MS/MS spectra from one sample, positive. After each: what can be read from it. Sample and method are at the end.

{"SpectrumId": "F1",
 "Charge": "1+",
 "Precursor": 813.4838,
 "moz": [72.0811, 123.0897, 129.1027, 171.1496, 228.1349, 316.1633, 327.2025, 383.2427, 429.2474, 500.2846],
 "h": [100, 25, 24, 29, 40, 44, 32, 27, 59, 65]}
Fragments with one fitting formula: 171.1496 C9H19N2O+, 129.1027 C6H13N2O+, 72.0811 C4H10N+. Retention time: 2.7 min.

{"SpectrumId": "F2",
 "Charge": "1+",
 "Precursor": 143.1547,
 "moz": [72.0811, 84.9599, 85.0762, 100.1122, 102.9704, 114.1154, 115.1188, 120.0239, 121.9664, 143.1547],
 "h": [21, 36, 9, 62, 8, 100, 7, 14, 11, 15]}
Likely formula C8H18N2 ([M+H]+, ion C8H19N2+). Retention time: 3.2 min.
Fragment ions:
  143.1547 precursor
  100.1122 C6H14N+ (C2H5N lost)
  85.0762 C4H9N2+ (C4H10 lost)
  72.0811 C4H10N+ (C4H9N lost)

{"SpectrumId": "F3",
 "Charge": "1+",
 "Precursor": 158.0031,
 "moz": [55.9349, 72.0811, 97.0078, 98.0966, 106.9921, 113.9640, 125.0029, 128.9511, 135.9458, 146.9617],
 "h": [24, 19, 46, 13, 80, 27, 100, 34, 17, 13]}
No annotation. Retention time: 3.0 min.

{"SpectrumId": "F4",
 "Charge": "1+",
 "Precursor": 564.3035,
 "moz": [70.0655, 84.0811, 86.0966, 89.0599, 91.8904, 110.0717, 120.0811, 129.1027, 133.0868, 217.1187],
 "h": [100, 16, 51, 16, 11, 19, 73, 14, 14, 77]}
Likely formula C27H41N5O8 ([M+H]+, ion C27H42N5O8+). Class: Polypeptides. Retention time: 2.8 min.
Fragment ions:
  217.1187 C9H17N2O4+
  129.1027 C6H13N2O+
  120.0811 C8H10N+
  110.0717 C5H8N3+
  86.0966 C5H12N+
  84.0811 C5H10N+
  70.0655 C4H8N+

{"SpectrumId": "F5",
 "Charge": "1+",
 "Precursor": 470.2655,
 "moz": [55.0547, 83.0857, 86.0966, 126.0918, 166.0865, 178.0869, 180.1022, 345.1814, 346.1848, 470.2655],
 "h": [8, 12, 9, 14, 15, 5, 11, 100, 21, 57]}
Tentative composition C26H36N3O5+. May be an in-source fragment. Retention time: 3.2 min.
Fragment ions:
  470.2655 precursor
  345.1814 C19H25N2O4+ (C7H11NO lost)
  180.1022 C10H14NO2+
  178.0869 C10H12NO2+
  166.0865 C9H12NO2+
  126.0918 C7H12NO+
  86.0966 C5H12N+
  83.0857 C6H11+
  55.0547 C4H7+

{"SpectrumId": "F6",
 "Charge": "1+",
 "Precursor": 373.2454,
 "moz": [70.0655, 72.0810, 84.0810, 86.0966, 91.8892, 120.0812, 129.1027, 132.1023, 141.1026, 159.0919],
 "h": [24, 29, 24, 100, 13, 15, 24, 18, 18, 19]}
Likely formula C17H32N4O5 ([M+H]+, ion C17H33N4O5+). This scan alone may not settle the call. Retention time: 2.5 min.
Fragment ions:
  159.0919 C10H11N2+
  141.1026 C7H13N2O+
  132.1023 C6H14NO2+
  129.1027 C6H13N2O+
  120.0812 C8H10N+
  86.0966 C5H12N+
  84.0810 C5H10N+
  72.0810 C4H10N+
  70.0655 C4H8N+

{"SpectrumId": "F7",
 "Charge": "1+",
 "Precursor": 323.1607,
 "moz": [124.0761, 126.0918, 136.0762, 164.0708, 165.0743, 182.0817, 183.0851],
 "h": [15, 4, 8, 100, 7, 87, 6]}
Tentative composition C16H23N2O5+. Retention time: 2.7 min.
Fragment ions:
  182.0817 C9H12NO3+ (C7H11NO2 lost)
  164.0708 C9H10NO2+ (C7H13NO3 lost)
  136.0762 C8H10NO+ (C8H13NO4 lost)
  124.0761 C7H10NO+ (C9H13NO4 lost)

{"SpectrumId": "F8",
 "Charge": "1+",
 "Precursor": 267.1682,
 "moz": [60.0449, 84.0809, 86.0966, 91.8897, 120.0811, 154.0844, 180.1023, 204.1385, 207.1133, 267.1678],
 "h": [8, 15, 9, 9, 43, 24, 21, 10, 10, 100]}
[M+Na]+ of C12H24N2O3; a weak lead is Leucylleucine, CC(C)CC(N)C(=O)NC(CC(C)C)C(=O)O or something close to it. Class: Carboxylic acids and derivatives. This scan alone may not settle the call. Retention time: 2.3 min.
Chance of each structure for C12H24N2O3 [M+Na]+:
  Leucylleucine, CC(C)CC(N)C(=O)NC(CC(C)C)C(=O)O: 23%
  Isoleucylisoleucine, CCC(C)C(N)C(=O)NC(C(=O)O)C(C)CC: 14%
  H-Ile-Leu-OH, CCC(C)C(N)C(=O)NC(CC(C)C)C(=O)O: 11%
  H-Leu-Ile-OH, CCC(C)C(NC(=O)C(N)CC(C)C)C(=O)O: 4%
  not listed: 48%
Fragment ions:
  267.1678 precursor
  180.1023 C10H14NO2+ (C2H10NNaO lost)
  154.0844 C6H13NNaO2+ (C6H11NO lost)
  120.0811 C8H10N+ (C4H14NNaO3 lost)
  86.0966 C5H12N+ (C7H12NNaO3 lost)
  84.0809 C5H10N+ (C7H14NNaO3 lost)
  60.0449 C2H6NO+

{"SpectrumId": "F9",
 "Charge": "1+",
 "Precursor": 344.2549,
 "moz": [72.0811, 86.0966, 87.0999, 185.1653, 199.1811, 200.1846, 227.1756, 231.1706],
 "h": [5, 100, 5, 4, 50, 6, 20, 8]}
[M+H]+ of C17H33N3O4; a weak lead is Leu-Ile-Val, CCC(C)C(NC(=O)C(N)CC(C)C)C(=O)NC(C(=O)O)C(C)C or something close to it. Retention time: 2.7 min.
Chance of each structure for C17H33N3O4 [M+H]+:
  Ile-Ile-Val, CCC(C)C(N)C(=O)NC(C(=O)NC(C(=O)O)C(C)C)C(C)CC: 18%
  Leu-Ile-Val, CCC(C)C(NC(=O)C(N)CC(C)C)C(=O)NC(C(=O)O)C(C)C: 7%
  Ile-Leu-Val, CCC(C)C(N)C(=O)NC(CC(C)C)C(=O)NC(C(=O)O)C(C)C: 7%
  Leu-Leu-Val, CC(C)CC(N)C(=O)NC(CC(C)C)C(=O)NC(C(=O)O)C(C)C: 5%
  not listed: 63%
Fragment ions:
  231.1706 C11H23N2O3+ (C6H11NO lost)
  227.1756 C12H23N2O2+ (C5H11NO2 lost)
  199.1811 C11H23N2O+ (C6H11NO3 lost)
  185.1653 C10H21N2O+ (C7H13NO3 lost)
  86.0966 C5H12N+
  72.0811 C4H10N+

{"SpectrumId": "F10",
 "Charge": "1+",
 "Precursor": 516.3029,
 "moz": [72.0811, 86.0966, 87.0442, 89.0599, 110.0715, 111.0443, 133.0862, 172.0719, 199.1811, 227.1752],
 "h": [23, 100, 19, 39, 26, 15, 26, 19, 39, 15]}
Likely formula C23H41N5O8 ([M+H]+, ion C23H42N5O8+). This scan alone may not settle the call. Retention time: 2.6 min.
Fragment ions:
  227.1752 C12H23N2O2+
  199.1811 C11H23N2O+
  172.0719 C6H10N3O3+
  133.0862 C6H13O3+
  111.0443 C6H7O2+
  110.0715 C5H8N3+
  89.0599 C4H9O2+
  87.0442 C4H7O2+
  86.0966 C5H12N+
  72.0811 C4H10N+

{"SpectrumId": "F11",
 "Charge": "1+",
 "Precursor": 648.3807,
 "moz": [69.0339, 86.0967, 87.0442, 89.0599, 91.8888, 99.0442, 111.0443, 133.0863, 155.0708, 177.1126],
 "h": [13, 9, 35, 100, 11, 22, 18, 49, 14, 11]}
Likely formula C28H54O15 ([M+NH4]+, ion C28H58NO15+). Retention time: 2.8 min.
Fragment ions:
  177.1126 C8H17O4+
  155.0708 C8H11O3+
  133.0863 C6H13O3+
  111.0443 C6H7O2+
  99.0442 C5H7O2+
  89.0599 C4H9O2+
  87.0442 C4H7O2+
  69.0339 C4H5O+

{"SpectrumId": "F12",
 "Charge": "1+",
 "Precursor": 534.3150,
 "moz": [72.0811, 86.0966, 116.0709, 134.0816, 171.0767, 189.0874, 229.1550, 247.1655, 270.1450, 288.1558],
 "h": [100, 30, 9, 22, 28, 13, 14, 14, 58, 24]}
Tentative composition C23H44N5O9+. Another ion of the same compound would help confirm this. Retention time: 2.4 min.
Fragment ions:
  288.1558 C12H22N3O5+
  270.1450 C12H20N3O4+
  247.1655 C11H23N2O4+
  229.1550 C11H21N2O3+
  189.0874 C7H13N2O4+
  171.0767 C7H11N2O3+
  134.0816 C5H12NO3+
  116.0709 C5H10NO2+
  86.0966 C5H12N+
  72.0811 C4H10N+

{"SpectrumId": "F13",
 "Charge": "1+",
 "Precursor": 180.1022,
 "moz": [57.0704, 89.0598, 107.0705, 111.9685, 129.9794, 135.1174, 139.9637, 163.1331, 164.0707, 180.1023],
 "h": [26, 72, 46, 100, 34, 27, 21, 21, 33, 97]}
Tentative composition C10H14NO2+. May be an in-source fragment. Retention time: 2.8 min.

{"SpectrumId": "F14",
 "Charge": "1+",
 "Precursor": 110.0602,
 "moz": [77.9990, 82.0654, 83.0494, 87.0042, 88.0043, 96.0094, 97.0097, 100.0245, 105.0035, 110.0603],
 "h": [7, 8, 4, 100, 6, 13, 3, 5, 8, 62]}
Ion formula C6H8NO+; adduct and structure open. This scan alone may not settle the call. Much of the strong signal is not assigned to this ion. Retention time: 2.3 min.

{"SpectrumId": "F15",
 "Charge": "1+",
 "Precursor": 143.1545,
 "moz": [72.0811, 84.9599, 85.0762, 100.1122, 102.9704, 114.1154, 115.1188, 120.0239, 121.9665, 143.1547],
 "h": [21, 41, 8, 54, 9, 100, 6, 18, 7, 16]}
Likely formula C8H18N2 ([M+H]+, ion C8H19N2+). Retention time: 2.8 min.
Fragment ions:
  143.1547 precursor
  100.1122 C6H14N+ (C2H5N lost)
  85.0762 C4H9N2+ (C4H10 lost)
  72.0811 C4H10N+ (C4H9N lost)

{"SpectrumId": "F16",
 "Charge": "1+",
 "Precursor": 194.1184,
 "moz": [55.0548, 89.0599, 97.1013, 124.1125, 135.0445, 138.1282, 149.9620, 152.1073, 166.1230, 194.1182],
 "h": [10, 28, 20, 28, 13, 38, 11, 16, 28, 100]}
Tentative composition C11H16NO2+. This scan alone may not settle the call. Retention time: 2.8 min.
Fragment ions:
  194.1182 precursor
  166.1230 C10H16NO+ (CO lost)
  152.1073 C9H14NO+ (C2H2O lost)
  138.1282 C9H16N+ (C2O2 lost)
  135.0445 C8H7O2+ (C3H9N lost)
  124.1125 C8H14N+ (C3H2O2 lost)
  97.1013 C7H13+ (C4H3NO2 lost)
  55.0548 C4H7+ (C7H9NO2 lost)

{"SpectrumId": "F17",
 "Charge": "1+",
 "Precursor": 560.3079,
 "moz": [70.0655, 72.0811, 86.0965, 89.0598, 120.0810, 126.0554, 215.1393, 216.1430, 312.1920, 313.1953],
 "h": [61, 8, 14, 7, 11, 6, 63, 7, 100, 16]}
Likely formula C28H41N5O7 ([M+H]+, ion C28H42N5O7+). Class: Polypeptides. This scan alone may not settle the call. Retention time: 2.7 min.
Chance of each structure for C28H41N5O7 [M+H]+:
  CC(C)C(NC(=O)C1CCCN1C(=O)C1CCCN1C(=O)C(NC(=O)C(N)Cc1ccccc1)C(C)O)C(=O)O (in silico): 19%
  not listed: 81%
Fragment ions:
  312.1920 C15H26N3O4+
  215.1393 C10H19N2O3+
  126.0554 C6H8NO2+
  120.0810 C8H10N+
  86.0965 C5H12N+
  72.0811 C4H10N+
  70.0655 C4H8N+

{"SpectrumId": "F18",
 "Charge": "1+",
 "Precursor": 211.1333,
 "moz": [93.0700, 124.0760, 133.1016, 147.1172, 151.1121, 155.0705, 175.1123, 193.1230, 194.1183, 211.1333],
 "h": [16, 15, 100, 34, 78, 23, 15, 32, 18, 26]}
Likely Jasmonic acid, CCC=CCC1C(=O)CCC1CC(=O)O (C12H18O3, [M+H]+). Retention time: 2.6 min.
Chance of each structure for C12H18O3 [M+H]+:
  Jasmonic acid, CCC=CCC1C(=O)CCC1CC(=O)O: 80%
  not listed: 20%
Fragment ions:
  211.1333 precursor
  193.1230 C12H17O2+ (H2O lost)
  175.1123 C12H15O+ (2 H2O lost)
  155.0705 C8H11O3+ (*CC1C(=O)CCC1CC(=O)O)
  151.1121 C10H15O+ (*C1CCC(=O)C1CC=CCC)
  147.1172 C11H15+ (CH2O2 + H2O lost)
  133.1016 C10H13+ (C2H6O3 lost)
  93.0700 C7H9+ (C5H10O3 lost)

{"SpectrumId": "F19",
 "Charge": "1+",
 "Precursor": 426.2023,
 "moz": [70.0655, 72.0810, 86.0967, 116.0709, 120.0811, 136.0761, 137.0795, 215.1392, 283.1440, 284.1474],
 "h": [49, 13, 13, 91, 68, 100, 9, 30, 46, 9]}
[M+H]+ of C23H27N3O5; probably Phe-Tyr-Pro, NC(Cc1ccccc1)C(=O)NC(Cc1ccc(O)cc1)C(=O)N1CCCC1C(=O)O or a near isomer. Class: Carboxylic acids and derivatives. Retention time: 2.6 min.
Chance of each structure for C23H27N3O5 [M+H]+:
  Phe-Tyr-Pro, NC(Cc1ccccc1)C(=O)NC(Cc1ccc(O)cc1)C(=O)N1CCCC1C(=O)O: 74%
  not listed: 26%
Fragment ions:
  283.1440 C17H19N2O2+ (C6H9NO3 lost)
  215.1392 C10H19N2O3+
  136.0761 C8H10NO+
  120.0811 C8H10N+
  116.0709 C5H10NO2+
  86.0967 C5H12N+
  72.0810 C4H10N+
  70.0655 C4H8N+

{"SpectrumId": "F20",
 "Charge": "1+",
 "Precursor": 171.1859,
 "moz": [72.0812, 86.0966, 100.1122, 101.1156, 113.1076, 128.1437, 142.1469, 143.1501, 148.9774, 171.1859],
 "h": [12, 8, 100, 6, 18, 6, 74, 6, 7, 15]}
Likely formula C10H22N2 ([M+H]+, ion C10H23N2+). Retention time: 3.1 min.
Chance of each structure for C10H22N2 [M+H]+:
  N,N,N',N'-tetraethylethene-1,2-diamine, CCN(C=CN(CC)CC)CC: 17%
  not listed: 83%
Fragment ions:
  171.1859 precursor
  128.1437 C8H18N+ (C2H5N lost)
  113.1076 C6H13N2+ (C4H10 lost)
  100.1122 C6H14N+ (C4H9N lost)
  86.0966 C5H12N+ (C5H11N lost)
  72.0812 C4H10N+ (C6H13N lost)

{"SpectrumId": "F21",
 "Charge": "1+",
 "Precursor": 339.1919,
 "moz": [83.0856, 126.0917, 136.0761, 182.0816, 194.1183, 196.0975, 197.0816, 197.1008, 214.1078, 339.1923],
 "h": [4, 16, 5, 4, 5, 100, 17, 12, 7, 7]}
Tentative composition C17H27N2O5+. Another ion of the same compound would help confirm this. Retention time: 2.6 min.
Fragment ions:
  339.1923 precursor
  214.1078 C10H16NO4+ (C7H11NO lost)
  197.0816 C10H13O4+ (C7H14N2O lost)
  196.0975 C10H14NO3+ (C7H13NO2 lost)
  194.1183 C11H16NO2+ (C6H11NO3 lost)
  182.0816 C9H12NO3+ (C8H15NO2 lost)
  136.0761 C8H10NO+
  126.0917 C7H12NO+

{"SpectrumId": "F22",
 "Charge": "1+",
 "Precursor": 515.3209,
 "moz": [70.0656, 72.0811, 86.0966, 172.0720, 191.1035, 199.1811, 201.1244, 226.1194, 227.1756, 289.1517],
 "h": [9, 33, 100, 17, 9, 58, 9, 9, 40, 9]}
Fragments with one fitting formula: 172.0720 C6H10N3O3+, 86.0966 C5H12N+, 72.0811 C4H10N+, 70.0656 C4H8N+. Commonly read as 86.0966 (leucine or isoleucine immonium), though other structures fit. Retention time: 2.6 min.

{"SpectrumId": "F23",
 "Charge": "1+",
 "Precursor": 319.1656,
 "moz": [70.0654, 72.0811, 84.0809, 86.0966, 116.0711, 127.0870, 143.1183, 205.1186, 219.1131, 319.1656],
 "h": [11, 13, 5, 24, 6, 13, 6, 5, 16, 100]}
Tentative composition C17H23N2O4+. Retention time: 2.2 min.
Fragment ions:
  319.1656 precursor
  219.1131 C12H15N2O2+ (C5H8O2 lost)
  205.1186 C8H17N2O4+ (C9H6 lost)
  143.1183 C7H15N2O+ (C10H8O3 lost)
  127.0870 C6H11N2O+ (C11H12O3 lost)
  116.0711 C5H10NO2+
  86.0966 C5H12N+
  84.0809 C5H10N+
  72.0811 C4H10N+
  70.0654 C4H8N+

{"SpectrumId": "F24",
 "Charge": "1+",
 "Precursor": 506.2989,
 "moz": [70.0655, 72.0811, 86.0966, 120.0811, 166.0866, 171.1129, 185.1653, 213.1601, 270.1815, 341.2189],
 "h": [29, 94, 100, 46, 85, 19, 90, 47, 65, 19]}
Likely formula C25H39N5O6 ([M+H]+, ion C25H40N5O6+). Class: Polypeptides. Retention time: 2.9 min.
Fragment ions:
  341.2189 C16H29N4O4+ (C9H11NO2 lost)
  270.1815 C13H24N3O3+
  213.1601 C11H21N2O2+
  185.1653 C10H21N2O+
  171.1129 C8H15N2O2+
  166.0866 C9H12NO2+
  120.0811 C8H10N+
  86.0966 C5H12N+
  72.0811 C4H10N+
  70.0655 C4H8N+

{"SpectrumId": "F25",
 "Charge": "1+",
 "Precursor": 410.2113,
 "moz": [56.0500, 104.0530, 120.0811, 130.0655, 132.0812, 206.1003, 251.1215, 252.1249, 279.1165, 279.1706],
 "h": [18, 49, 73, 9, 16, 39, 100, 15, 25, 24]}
[M+H]+ of C20H31N3O4S; a weak lead is Met-Phe-Leu, CSCCC(N)C(=O)NC(Cc1ccccc1)C(=O)NC(CC(C)C)C(=O)O or something close to it. Class: Polypeptides. Retention time: 3.0 min.
Chance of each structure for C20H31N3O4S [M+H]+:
  Met-Phe-Leu, CSCCC(N)C(=O)NC(Cc1ccccc1)C(=O)NC(CC(C)C)C(=O)O: 55%
  Met-Phe-Ile, CCC(C)C(NC(=O)C(Cc1ccccc1)NC(=O)C(N)CCSC)C(=O)O: 6%
  not listed: 39%
Fragment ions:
  279.1706 C15H23N2O3+ (C5H9NOS lost)
  279.1165 C14H19N2O2S+ (C6H13NO2 lost)
  251.1215 C13H19N2OS+ (C7H13NO3 lost)
  206.1003 C12H16NS+
  132.0812 C9H10N+
  130.0655 C9H8N+
  120.0811 C8H10N+
  104.0530 C4H10NS+
  56.0500 C3H6N+

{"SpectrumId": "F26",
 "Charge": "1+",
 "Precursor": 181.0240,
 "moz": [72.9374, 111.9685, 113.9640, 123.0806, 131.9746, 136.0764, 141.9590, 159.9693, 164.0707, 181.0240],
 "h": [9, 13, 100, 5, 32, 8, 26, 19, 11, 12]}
Reads as inorganic or metal-containing ion. Retention time: 3.0 min.

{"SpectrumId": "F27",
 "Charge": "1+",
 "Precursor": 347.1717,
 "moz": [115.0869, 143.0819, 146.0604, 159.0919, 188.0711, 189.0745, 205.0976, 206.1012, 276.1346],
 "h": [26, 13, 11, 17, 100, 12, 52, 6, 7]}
[M+H]+ of C17H22N4O4; probably CC(N)C(=O)NC(C)C(=O)NC(Cc1c[nH]c2ccccc12)C(=O)O or a near isomer. Retention time: 2.3 min.
Chance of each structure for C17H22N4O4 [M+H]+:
  CC(N)C(=O)NC(C)C(=O)NC(Cc1c[nH]c2ccccc12)C(=O)O: 75%
  not listed: 25%
Fragment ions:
  276.1346 C14H18N3O3+ (C3H5NO lost)
  205.0976 C11H13N2O2+ (C6H10N2O2 lost)
  188.0711 C11H10NO2+ (C6H13N3O2 lost)
  159.0919 C10H11N2+ (C7H12N2O4 lost)
  146.0604 C9H8NO+
  143.0819 C6H11N2O2+
  115.0869 C5H11N2O+

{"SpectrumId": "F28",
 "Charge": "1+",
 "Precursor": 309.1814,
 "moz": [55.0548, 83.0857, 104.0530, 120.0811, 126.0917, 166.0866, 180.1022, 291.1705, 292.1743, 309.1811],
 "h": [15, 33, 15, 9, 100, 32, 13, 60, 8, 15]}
Tentative composition C16H25N2O4+. Class: Carboxylic acids and derivatives. This scan alone may not settle the call. Retention time: 2.9 min.
Fragment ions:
  309.1811 precursor
  291.1705 C16H23N2O3+ (H2O lost)
  180.1022 C10H14NO2+ (C6H11NO2 lost)
  166.0866 C9H12NO2+ (C7H13NO2 lost)
  126.0917 C7H12NO+ (C9H13NO3 lost)
  120.0811 C8H10N+ (C8H15NO4 lost)
  83.0857 C6H11+
  55.0548 C4H7+

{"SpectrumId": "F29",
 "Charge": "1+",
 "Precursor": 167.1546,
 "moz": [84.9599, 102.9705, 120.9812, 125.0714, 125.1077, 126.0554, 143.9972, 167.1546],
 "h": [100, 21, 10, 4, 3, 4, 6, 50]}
Tentative composition C10H19N2+. This spectrum alone may not be enough to confirm it. Much of the strong signal is not assigned to this ion. Retention time: 2.8 min.

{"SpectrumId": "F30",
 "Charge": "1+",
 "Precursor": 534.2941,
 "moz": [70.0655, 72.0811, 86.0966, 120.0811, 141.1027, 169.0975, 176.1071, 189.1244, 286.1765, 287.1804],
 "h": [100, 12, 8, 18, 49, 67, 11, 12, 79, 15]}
Fragments with one fitting formula: 169.0975 C8H13N2O2+, 141.1027 C7H13N2O+, 120.0811 C8H10N+, 86.0966 C5H12N+, 72.0811 C4H10N+, 70.0655 C4H8N+. Commonly read as 120.0811 (phenylalanine immonium), 70.0655 (proline immonium), though other structures fit. Retention time: 2.6 min.

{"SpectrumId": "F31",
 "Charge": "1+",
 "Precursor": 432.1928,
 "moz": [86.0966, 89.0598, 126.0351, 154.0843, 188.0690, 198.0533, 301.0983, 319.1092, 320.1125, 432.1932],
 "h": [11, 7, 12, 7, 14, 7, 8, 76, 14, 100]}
[M+Na]+ of C20H31N3O4S; a weak lead is Met-Leu-Phe acetate salt, CSCCC(N)C(=O)NC(CC(C)C)C(=O)NC(Cc1ccccc1)C(=O)O or something close to it. Class: Polypeptides. Another ion of the same compound would help confirm this. Retention time: 3.0 min.
Fragment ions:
  432.1932 precursor
  319.1092 C14H20N2NaO3S+ (C6H11NO lost)
  301.0983 C14H18N2NaO2S+ (C6H13NO2 lost)
  198.0533 C10H9NNaO2+
  188.0690 C9H11NNaO2+
  154.0843 C6H13NNaO2+
  126.0351 C4H9NNaS+
  86.0966 C5H12N+

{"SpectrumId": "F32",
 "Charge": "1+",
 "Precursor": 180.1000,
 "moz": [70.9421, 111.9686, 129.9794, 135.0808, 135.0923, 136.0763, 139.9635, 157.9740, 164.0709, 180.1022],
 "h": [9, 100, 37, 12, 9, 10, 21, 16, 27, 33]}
Tentative composition C8H15NNaO2+. Another ion of the same compound would help confirm this. Much of the strong signal is not assigned to this ion. Retention time: 2.2 min.

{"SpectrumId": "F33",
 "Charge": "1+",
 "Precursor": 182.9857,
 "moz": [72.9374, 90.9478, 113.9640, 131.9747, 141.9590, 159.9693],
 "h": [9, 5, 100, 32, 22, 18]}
Reads as inorganic or metal-containing ion. Retention time: 2.2 min.

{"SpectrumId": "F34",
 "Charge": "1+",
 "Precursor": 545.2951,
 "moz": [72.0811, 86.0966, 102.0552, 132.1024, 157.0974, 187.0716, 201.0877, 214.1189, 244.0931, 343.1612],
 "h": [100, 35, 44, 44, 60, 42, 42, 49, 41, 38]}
Tentative composition C23H41N6O9+. Retention time: 2.2 min.
Fragment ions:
  343.1612 C14H23N4O6+
  244.0931 C9H14N3O5+
  214.1189 C9H16N3O3+
  201.0877 C8H13N2O4+
  187.0716 C7H11N2O4+
  157.0974 C7H13N2O2+
  132.1024 C6H14NO2+
  102.0552 C4H8NO2+
  86.0966 C5H12N+
  72.0811 C4H10N+

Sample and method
Sample origin: Homo sapiens
Acquired on: Q Exactive
Preparation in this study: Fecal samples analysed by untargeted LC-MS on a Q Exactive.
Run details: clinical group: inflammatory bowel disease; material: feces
Dataset: IBD Stool Samples Metabolomics
Accession: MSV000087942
